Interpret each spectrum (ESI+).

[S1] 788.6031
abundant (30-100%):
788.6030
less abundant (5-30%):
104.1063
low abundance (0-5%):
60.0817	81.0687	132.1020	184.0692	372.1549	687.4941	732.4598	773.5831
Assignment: Fragments with one fitting formula: 132.1020 C6H14NO2+, 104.1063 C5H14NO+. Possible markers: 104.1063 (choline). Retention 467 s.

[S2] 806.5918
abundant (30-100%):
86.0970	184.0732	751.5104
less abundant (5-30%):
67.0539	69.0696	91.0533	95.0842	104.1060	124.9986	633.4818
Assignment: Ion formula probably C43H85NO10P+. Likely class: Glycerophospholipids. (p = 0.70). Retention 469 s.
Annotated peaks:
  67.0539 = C5H7+
  69.0696 = C5H9+
  86.0970 = C5H12N+
  91.0533 = C7H7+
  104.1060 = C5H14NO+

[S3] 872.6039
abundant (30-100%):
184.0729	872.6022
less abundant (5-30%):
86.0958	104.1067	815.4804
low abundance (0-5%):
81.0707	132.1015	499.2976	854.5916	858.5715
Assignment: Losses from the precursor: H2O to 854.5916. Fragments with one fitting formula: 104.1067 C5H14NO+, 86.0958 C5H12N+, 81.0707 C6H9+. Possible markers: 104.1067 (choline). Retention 470 s.

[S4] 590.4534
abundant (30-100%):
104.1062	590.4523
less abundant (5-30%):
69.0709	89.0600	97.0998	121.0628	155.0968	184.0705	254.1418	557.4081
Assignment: Tentatively the lipid LPC O-24:2 (C32H64NO6P, [M+H]+). (p = 0.53). Retention 471 s.
Annotated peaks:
  104.1062 = C5H14NO+
  590.4523 = precursor

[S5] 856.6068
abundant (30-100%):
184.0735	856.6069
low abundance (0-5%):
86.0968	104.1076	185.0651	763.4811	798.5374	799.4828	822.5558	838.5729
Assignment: Ion formula probably C45H88NNaO10P+. This ion alone may not settle the call. (p = 0.55). Retention 474 s.
Annotated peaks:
  86.0968 = C5H12N+
  104.1076 = C5H14NO+
  185.0651 = C5H13O7+
  856.6069 = precursor

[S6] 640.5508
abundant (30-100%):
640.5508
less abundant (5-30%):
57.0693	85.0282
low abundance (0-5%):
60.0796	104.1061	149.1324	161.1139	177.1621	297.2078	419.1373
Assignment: Ion formula probably C38H74NO6+. (p = 0.54). Retention 477 s.
Annotated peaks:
  57.0693 = C4H9+
  85.0282 = C4H5O2+
  104.1061 = C5H14NO+
  149.1324 = C11H17+
  297.2078 = C20H27NO+•
  640.5508 = precursor

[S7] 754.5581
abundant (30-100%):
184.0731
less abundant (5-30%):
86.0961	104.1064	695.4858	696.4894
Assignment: Fragments with one fitting formula: 104.1064 C5H14NO+, 86.0961 C5H12N+. Retention 481 s.

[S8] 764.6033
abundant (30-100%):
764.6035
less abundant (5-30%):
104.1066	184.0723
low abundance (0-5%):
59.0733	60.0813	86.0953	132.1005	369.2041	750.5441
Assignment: Fragments with one fitting formula: 104.1066 C5H14NO+, 60.0813 C3H10N+. Possible markers: 104.1066 (choline). Retention 482 s.

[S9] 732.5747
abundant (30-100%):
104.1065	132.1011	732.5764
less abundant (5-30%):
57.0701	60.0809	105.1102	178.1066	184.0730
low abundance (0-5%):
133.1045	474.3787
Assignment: Fragments with one fitting formula: 104.1065 C5H14NO+, 60.0809 C3H10N+, 57.0701 C4H9+. Possible markers: 104.1065 (choline). Tentative formulas, best first: C44H78NO7+, score 0.16. Retention 484 s.

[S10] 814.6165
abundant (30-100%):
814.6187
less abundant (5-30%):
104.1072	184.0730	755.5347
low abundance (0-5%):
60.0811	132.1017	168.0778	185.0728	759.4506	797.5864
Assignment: Losses from the precursor: NH3 to 797.5864. Fragments with one fitting formula: 104.1072 C5H14NO+, 60.0811 C3H10N+. Possible markers: 104.1072 (choline). Retention 488 s.

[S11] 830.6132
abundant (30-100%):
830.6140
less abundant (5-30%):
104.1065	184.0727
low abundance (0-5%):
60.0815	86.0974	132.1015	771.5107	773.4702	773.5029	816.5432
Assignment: Fragments with one fitting formula: 104.1065 C5H14NO+, 60.0815 C3H10N+. Possible markers: 104.1065 (choline). Retention 490 s.

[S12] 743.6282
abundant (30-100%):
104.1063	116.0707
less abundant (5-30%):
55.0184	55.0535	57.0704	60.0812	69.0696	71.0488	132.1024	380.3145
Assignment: Fragments with one fitting formula: 132.1024 C6H14NO2+, 116.0707 C5H10NO2+, 104.1063 C5H14NO+, 69.0696 C5H9+, 60.0812 C3H10N+, 57.0704 C4H9+, 55.0535 C4H7+, 55.0184 C3H3O+. Possible markers: 104.1063 (choline). Retention 491 s.

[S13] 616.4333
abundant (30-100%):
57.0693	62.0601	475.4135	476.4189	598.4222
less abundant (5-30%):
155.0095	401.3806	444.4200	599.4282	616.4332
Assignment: Ion formula probably C33H63NO7P+. (p = 0.87). Retention 497 s.
Annotated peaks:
  57.0693 = C4H9+
  62.0601 = C2H8NO+
  155.0095 = C3H8O5P+
  444.4200 = C30H54NO+ (C3H9O6P lost)
  475.4135 = C31H55O3+ (C2H8NO4P lost)
  598.4222 = C33H61NO6P+ (H2O lost)
  599.4282 = C33H62NO6P+•
  616.4332 = precursor

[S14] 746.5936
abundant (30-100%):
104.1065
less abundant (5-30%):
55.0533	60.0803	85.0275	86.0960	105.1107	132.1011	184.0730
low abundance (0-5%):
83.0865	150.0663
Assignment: Fragments with one fitting formula: 104.1065 C5H14NO+, 86.0960 C5H12N+, 85.0275 C4H5O2+, 60.0803 C3H10N+, 55.0533 C4H7+. Possible markers: 104.1065 (choline). Retention 499 s.

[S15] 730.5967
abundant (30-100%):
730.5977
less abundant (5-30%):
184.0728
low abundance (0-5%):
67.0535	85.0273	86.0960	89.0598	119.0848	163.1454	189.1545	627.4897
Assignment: Fragments with one fitting formula: 119.0848 C9H11+, 89.0598 C4H9O2+, 86.0960 C5H12N+, 67.0535 C5H7+. Retention 502 s.

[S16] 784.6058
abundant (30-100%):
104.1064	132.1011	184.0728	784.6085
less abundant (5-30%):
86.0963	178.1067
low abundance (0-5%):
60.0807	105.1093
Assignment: Fragments with one fitting formula: 104.1064 C5H14NO+, 86.0963 C5H12N+. Possible markers: 104.1064 (choline). Retention 504 s.

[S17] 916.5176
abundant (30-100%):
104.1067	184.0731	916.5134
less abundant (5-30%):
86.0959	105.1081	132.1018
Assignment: Fragments with one fitting formula: 104.1067 C5H14NO+, 86.0959 C5H12N+. Possible markers: 104.1067 (choline). Retention 505 s.

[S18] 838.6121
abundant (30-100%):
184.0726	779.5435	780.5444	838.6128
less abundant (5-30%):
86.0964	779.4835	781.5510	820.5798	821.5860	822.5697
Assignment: Losses from the precursor: NH3 to 821.5860. Fragments with one fitting formula: 86.0964 C5H12N+. Retention 506 s.

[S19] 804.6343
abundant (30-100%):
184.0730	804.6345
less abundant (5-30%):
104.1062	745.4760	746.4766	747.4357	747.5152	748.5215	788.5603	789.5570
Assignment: Fragments with one fitting formula: 104.1062 C5H14NO+. Possible markers: 104.1062 (choline). Retention 507 s.

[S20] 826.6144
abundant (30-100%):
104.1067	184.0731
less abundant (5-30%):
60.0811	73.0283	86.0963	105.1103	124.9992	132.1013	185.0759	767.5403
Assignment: Fragments with one fitting formula: 104.1067 C5H14NO+, 86.0963 C5H12N+, 73.0283 C3H5O2+, 60.0811 C3H10N+. Possible markers: 104.1067 (choline). Retention 507 s.

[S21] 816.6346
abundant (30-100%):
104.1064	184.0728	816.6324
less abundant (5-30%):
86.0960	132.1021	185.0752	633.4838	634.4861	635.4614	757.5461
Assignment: Fragments with one fitting formula: 132.1021 C6H14NO2+, 104.1064 C5H14NO+, 86.0960 C5H12N+. Possible markers: 104.1064 (choline). Retention 510 s.

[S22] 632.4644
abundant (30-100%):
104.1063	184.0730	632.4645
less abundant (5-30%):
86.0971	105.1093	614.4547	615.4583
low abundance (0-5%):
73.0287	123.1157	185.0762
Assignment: Tentatively the lipid LPC 26:2 (C34H66NO7P, [M+H]+). (p = 0.67). Retention 513 s.
Annotated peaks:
  73.0287 = C3H5O2+
  86.0971 = C5H12N+
  104.1063 = C5H14NO+
  614.4547 = C34H65NO6P+ (H2O lost)
  632.4645 = precursor

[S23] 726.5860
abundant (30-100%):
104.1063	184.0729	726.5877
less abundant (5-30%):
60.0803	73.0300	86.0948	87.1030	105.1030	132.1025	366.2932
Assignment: Fragments with one fitting formula: 132.1025 C6H14NO2+, 105.1030 C4H13N2O+, 104.1063 C5H14NO+, 60.0803 C3H10N+. Possible markers: 104.1063 (choline). Tentative formulas, best first: C40H81NNaO8+, score 0.09. Retention 514 s.

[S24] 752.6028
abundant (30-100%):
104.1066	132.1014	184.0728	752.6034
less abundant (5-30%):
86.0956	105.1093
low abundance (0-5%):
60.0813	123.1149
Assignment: Fragments with one fitting formula: 104.1066 C5H14NO+, 86.0956 C5H12N+. Possible markers: 104.1066 (choline). Retention 519 s.

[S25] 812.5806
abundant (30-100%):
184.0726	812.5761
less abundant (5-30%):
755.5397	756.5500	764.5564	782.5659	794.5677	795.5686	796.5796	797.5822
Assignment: Ion formula probably C45H83NO9P+. Retention 522 s.
Annotated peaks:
  756.5500 = C42H79NO8P+ (C3H4O lost)
  764.5564 = C44H79NO7P+ (CH4O2 lost)
  782.5659 = C44H81NO8P+ (CH2O lost)
  794.5677 = C45H81NO8P+ (H2O lost)
  812.5761 = precursor

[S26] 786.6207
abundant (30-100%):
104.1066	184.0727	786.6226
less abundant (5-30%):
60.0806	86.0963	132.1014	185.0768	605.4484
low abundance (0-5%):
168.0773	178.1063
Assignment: Fragments with one fitting formula: 104.1066 C5H14NO+, 86.0963 C5H12N+, 60.0806 C3H10N+. Possible markers: 104.1066 (choline). Retention 524 s.

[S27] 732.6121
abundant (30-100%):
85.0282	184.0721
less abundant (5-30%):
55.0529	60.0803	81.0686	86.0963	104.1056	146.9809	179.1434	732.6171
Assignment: Fragments with one fitting formula: 86.0963 C5H12N+, 85.0282 C4H5O2+, 60.0803 C3H10N+. Possible markers: 85.0282 (the acylcarnitine marker). Retention 534 s.

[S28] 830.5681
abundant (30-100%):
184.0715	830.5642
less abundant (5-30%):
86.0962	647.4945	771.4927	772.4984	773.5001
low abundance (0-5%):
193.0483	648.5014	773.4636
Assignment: Ion formula probably C48H81NO8P+. Retention 539 s.

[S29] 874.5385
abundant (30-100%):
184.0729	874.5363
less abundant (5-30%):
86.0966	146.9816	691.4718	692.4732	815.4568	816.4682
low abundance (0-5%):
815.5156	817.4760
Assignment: The ion is C50H78NNaO8P+. Likely class: Glycerophospholipids. A better scan would help confirm this. (p = 0.92). Retention 539 s.
Annotated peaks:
  86.0966 = C5H12N+
  146.9816 = C2H5NaO4P+
  816.4682 = C47H70NaO8P+•
  817.4760 = C47H71NaO8P+ (C3H7N lost)
  874.5363 = precursor

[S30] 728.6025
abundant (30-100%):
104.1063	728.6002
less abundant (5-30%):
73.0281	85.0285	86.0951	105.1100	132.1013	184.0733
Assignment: Ion formula probably C42H82NO8+. Retention 544 s.
Annotated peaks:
  73.0281 = C3H5O2+
  85.0285 = C4H5O2+
  104.1063 = C5H14NO+
  132.1013 = C6H14NO2+
  728.6002 = precursor

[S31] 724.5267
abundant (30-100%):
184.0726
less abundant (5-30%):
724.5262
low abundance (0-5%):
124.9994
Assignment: Ion formula probably C41H75NO7P+. (p = 0.75). Retention 550 s.
Annotated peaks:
  124.9994 = C2H6O4P+
  724.5262 = precursor

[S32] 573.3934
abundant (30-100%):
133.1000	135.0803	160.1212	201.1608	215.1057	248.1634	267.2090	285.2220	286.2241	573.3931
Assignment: No confident match or formula. Retention 551 s.

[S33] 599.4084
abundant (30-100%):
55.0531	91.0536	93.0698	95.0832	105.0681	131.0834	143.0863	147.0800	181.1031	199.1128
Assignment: Fragments with one fitting formula: 143.0863 C11H11+, 93.0698 C7H9+, 91.0536 C7H7+. Possible markers: 91.0536 (benzyl or tropylium). Retention 557 s.

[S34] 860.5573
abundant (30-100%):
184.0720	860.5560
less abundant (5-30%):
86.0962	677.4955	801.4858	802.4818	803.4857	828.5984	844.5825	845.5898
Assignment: Losses from the precursor: C3H9N to 801.4858. Fragments with one fitting formula: 86.0962 C5H12N+. Retention 566 s.

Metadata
Sample origin: Tunicata
Instrument: 6545 Q-TOF LC/MS
Preparation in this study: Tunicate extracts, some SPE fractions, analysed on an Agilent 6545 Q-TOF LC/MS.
Method: Agilent 6545 Q-TOF LC/MS
Material: tunicate
Study: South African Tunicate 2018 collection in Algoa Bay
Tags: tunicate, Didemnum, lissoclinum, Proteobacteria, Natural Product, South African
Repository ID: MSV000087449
